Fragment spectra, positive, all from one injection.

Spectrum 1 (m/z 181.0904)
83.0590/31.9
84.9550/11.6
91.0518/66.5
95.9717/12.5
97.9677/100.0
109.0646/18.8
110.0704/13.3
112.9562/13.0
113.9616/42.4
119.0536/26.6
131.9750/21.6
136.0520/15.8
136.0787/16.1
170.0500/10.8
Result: Possibly a dimer of the ion at 91.0518. No confident formula. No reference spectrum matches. Retention time: 59 s.

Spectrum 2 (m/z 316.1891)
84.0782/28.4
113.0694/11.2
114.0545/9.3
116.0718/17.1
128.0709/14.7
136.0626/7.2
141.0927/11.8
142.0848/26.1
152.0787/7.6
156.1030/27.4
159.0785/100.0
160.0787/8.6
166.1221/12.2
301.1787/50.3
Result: Ion formula probably C17H27NNaO3+. Estimated probability 0.52. Retention time: 147 s.

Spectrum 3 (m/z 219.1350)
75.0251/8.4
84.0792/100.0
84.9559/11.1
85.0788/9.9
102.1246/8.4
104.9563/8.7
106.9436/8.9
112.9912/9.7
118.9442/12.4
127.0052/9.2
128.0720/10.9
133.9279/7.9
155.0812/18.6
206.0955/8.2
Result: Neutral losses: C3H9NO2 to 128.0720. The ion is C9H19N2O4+. This scan alone may not settle the call. Retention time: 84 s.

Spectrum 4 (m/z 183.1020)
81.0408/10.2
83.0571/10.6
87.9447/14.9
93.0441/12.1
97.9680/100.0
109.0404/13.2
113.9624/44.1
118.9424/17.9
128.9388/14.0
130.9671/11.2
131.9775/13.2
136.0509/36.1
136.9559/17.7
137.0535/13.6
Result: Ion formula probably C10H15O3+. Some main peaks are unassigned, so the spectrum may be mixed. Retention time: 76 s.

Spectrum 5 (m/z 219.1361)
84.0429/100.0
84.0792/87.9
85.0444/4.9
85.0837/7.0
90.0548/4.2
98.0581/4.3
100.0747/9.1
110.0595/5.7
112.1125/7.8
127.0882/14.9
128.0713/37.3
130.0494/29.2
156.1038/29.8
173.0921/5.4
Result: Low-mass fragments fit 112.1125 C7H14N+. No confident formula. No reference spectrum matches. Retention time: 140 s.

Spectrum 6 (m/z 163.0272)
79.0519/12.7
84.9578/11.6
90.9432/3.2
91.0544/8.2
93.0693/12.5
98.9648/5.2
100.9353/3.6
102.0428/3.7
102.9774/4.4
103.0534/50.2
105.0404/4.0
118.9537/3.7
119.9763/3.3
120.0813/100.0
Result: No confident formula. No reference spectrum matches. Retention time: 110 s.

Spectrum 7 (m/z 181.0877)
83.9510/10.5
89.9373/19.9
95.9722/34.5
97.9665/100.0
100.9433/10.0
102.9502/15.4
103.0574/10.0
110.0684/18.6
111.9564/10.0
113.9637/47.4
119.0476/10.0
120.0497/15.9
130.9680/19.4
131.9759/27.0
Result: No confident formula. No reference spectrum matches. Retention time: 60 s.

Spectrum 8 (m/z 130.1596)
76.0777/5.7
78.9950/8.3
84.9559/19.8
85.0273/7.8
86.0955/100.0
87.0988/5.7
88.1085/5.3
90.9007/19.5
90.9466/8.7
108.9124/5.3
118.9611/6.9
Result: Ion formula probably C8H20N+. The call may need more than this one scan. Retention time: 59 s.

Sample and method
Acquired on: maXis
Sample metadata: run type: standard; method: maXis Q-ToF LC-MS/MS; material: synthetic conjugated bile acid mixture (bile acids CA, CDCA, DCA, HDCA, UDCA, muricholic acids with amino acids)
Dataset: Synthetic Conjugated Bile Acid Mixtures qtof
Keywords: bile acids, synthesis, standards
